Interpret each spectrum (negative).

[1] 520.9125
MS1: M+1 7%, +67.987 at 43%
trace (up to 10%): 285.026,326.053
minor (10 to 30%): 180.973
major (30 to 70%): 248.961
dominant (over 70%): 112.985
Likely inorganic or metal-containing ion. Retention time: 20.2 min. CE 25.

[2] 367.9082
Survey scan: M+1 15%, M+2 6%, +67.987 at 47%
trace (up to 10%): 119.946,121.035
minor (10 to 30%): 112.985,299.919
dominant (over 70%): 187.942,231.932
Likely inorganic or metal-containing ion. Retention time: 20.2 min. CE 25.

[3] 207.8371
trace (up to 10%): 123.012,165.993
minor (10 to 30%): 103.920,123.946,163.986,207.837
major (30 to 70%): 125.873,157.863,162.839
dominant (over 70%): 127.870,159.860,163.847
Likely inorganic or metal-containing ion. Retention time: 20.2 min. CE 25.

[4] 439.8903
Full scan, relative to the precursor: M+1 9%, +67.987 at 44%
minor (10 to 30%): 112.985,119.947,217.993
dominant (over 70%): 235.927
Likely inorganic or metal-containing ion. This scan alone may not settle the call. Retention time: 20.2 min. CE 25.

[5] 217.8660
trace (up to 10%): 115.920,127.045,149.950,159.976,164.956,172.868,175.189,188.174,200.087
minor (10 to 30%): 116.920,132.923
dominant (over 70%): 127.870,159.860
Likely inorganic or metal-containing ion. Retention time: 20.2 min. CE 25.

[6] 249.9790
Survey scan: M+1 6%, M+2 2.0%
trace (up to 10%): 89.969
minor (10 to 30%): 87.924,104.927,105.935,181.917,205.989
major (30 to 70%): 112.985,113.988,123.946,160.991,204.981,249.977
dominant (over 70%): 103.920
Likely inorganic or metal-containing ion. Retention time: 20.2 min. CE 25.

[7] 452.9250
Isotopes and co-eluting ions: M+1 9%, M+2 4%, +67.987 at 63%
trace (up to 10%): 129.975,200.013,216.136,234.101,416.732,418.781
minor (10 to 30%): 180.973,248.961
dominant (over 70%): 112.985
Likely inorganic or metal-containing ion. Retention time: 20.2 min. CE 25.

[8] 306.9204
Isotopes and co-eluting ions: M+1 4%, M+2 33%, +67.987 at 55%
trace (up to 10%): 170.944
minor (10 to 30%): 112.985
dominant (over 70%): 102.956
Likely inorganic or metal-containing ion. Retention time: 20.2 min. CE 25.

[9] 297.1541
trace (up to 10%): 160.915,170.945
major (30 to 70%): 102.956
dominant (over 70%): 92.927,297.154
Likely inorganic or metal-containing ion. The spectrum may be mixed. Retention time: 20.2 min. CE 25.

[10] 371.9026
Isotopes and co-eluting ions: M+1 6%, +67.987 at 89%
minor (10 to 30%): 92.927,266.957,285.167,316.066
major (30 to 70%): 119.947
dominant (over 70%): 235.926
Likely inorganic or metal-containing ion. Retention time: 20.2 min. CE 25.

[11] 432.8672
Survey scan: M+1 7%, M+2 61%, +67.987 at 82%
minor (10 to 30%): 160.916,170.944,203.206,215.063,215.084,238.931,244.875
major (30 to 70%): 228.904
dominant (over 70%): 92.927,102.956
Likely inorganic or metal-containing ion. Retention time: 20.2 min. CE 25.

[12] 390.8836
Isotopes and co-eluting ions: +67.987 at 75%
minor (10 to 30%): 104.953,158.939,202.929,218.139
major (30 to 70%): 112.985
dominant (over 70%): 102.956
Likely inorganic or metal-containing ion. Retention time: 20.2 min. CE 25.

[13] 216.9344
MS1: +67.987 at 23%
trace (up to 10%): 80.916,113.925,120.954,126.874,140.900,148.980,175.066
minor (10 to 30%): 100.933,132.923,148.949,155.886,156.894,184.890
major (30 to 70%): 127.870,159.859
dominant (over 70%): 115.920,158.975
Likely inorganic or metal-containing ion. Retention time: 20.2 min. CE 25.

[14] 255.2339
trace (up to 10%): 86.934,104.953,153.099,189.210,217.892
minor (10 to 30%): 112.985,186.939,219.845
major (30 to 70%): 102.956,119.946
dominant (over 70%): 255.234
Ion formula C16H31O2-; adduct and structure open. Some main peaks are unassigned, so the spectrum may be mixed. The spectrum may be mixed. Retention time: 20.2 min. CE 25.

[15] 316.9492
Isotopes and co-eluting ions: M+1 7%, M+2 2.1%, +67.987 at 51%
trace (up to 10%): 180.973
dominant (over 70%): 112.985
Probably not a sample metabolite as such: salt cluster ion, C5HO6F6Na2-. Retention time: 20.2 min. CE 25.

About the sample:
Organism or sample type: Homo sapiens
Mass spectrometer: ABI Sciex 6600 TripleTOF
Sample: strain: PLC/PRF/5 (PLC) hepatocellular carcinoma cell line; genotype: wild type; material: Cultured cells; chromatography: HILIC; ACQUITY UPLC BEH Amide (100 x 2.1mm,1.7um)
Dataset: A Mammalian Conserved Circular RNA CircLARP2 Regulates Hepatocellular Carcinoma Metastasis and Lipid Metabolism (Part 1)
